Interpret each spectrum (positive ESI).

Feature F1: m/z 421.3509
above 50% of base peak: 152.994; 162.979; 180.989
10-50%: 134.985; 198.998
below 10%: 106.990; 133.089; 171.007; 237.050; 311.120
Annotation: Tentative composition C23H49O6+. This ion alone may not settle the call. Some main peaks are unassigned, so the spectrum may be mixed. Eluted at 473 s.

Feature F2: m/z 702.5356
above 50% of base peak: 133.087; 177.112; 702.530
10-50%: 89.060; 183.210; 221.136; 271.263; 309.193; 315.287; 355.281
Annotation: Tentative composition C35H76NO12+. Eluted at 474 s.

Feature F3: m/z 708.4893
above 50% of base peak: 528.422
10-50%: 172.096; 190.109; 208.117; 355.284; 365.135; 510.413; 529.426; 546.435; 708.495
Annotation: Losses from the precursor: C6H10O5 to 546.435. Eluted at 478 s.

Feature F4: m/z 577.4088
above 50% of base peak: 397.345 [C28H45O+]
10-50%: 398.350; 575.410
below 10%: 399.352; 415.358
Annotation: Tentative composition C34H57O7+. This scan alone may not settle the call. Eluted at 481 s.
Structure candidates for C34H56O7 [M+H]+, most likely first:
- CC(C)C(C)CCC(C)C1CCC2C3CC=C4CC(OC5OC(CO)C(O)C(O)C5O)CCC4(C)C3C(=O)CC12C: 0.11
- CC1CCC2(CC3CC4C5CCC6CC(OC7OC(CO)C(O)C(O)C7O)CCC6(C)C5CCC4(C)C3C2C)OC1: 0.07
- none of these: 0.82

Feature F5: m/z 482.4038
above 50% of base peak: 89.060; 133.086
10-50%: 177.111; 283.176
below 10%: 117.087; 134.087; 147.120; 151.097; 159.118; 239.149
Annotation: By mass alone: 133.086 C6H13O3+, 89.060 C4H9O2+. Eluted at 482 s.

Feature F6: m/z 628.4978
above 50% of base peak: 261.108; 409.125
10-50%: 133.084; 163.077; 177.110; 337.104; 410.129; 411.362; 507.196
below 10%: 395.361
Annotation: Tentative composition C32H70NO10+. This scan alone may not settle the call. Some main peaks are unassigned, so the spectrum may be mixed. Eluted at 485 s.

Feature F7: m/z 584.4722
above 50% of base peak: 133.085 [C6H13O3+]
10-50%: 89.060 [C4H9O2+]; 125.133 [C9H17+]; 134.088; 177.109; 221.140 [C13H19NO2+•]; 265.170; 283.173 [C12H27O7+]; 371.234; 567.450
Annotation: [M+NH4]+ of C30H62O9; a weak lead is CCCCCCCCCCCCCCOCCOCCOCCOCCOCCOCCOCCOCCO or something close to it. Eluted at 487 s.
Structure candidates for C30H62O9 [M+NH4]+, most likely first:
- CCCCCCCCCCCCCCOCCOCCOCCOCCOCCOCCOCCOCCO: 0.69
- none of these: 0.31

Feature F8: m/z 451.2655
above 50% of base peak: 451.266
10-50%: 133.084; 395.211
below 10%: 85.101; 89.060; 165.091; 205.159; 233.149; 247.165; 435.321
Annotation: Tentative composition C23H40NaO7+. This ion alone may not settle the call. Eluted at 492 s.

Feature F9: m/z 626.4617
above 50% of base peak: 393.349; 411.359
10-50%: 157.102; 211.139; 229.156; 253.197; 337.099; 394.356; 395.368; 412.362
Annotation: Tentative composition C35H64NO8+. This scan alone may not settle the call. Eluted at 495 s.

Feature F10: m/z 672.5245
above 50% of base peak: 133.086 [C6H13O3+]; 177.113
10-50%: 89.060 [C4H9O2+]; 127.150; 149.060 [C9H9O2+]; 221.137 [C10H21O5+]; 329.302; 527.340; 655.498 [C34H71O11+ loss of NH3]; 672.520 [C34H74NO11+ (precursor)]
Annotation: [M+NH4]+ of C34H70O11; a weak lead is CCCCCCCCCCCCCCOCCOCCOCCOCCOCCOCCOCCOCCOCCOCCO or something close to it. Eluted at 498 s.
Structure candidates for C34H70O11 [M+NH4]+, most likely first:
- CCCCCCCCCCCCCCOCCOCCOCCOCCOCCOCCOCCOCCOCCOCCO: 0.38
- CCCCCCCOCCOCCOCCOCCOCCOCCOCCOCCOCCOCCOCCCCCCC: 0.14
- CCCCCCCCOCCOCCOCCOCCOCCOCCOCCOCCOCCOCCOCCCCCC: 0.03
- none of these: 0.45

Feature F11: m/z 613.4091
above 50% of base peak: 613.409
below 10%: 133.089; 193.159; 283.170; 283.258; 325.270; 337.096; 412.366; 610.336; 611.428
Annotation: Tentative composition C35H58NaO7+. This scan alone may not settle the call. Eluted at 498 s.

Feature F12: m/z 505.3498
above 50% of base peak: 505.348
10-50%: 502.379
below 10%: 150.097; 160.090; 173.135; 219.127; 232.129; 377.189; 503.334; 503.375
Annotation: Tentative composition C30H49O6+. This scan alone may not settle the call. Eluted at 501 s.

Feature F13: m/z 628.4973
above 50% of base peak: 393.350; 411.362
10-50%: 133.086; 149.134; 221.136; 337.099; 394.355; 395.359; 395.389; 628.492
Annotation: Tentative composition C32H70NO10+. This scan alone may not settle the call. Eluted at 504 s.

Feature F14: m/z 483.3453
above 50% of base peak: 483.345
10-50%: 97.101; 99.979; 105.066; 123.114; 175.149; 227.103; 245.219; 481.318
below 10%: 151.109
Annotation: Tentative composition C31H47O4+. Eluted at 504 s.

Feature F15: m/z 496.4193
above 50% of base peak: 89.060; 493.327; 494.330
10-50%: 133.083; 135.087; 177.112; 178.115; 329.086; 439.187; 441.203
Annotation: Tentative composition C26H58NO7+. Some main peaks are unassigned, so the spectrum may be mixed. Eluted at 507 s.

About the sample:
Organism: Homo sapiens
MS platform: maXis
Study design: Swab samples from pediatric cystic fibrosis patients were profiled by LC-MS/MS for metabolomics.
Method: maXis LC-MS/MS
Clinical group: pediatric cystic fibrosis
Title: Pediatric CF samples
Tags: Cystic fibrosis, pediatric
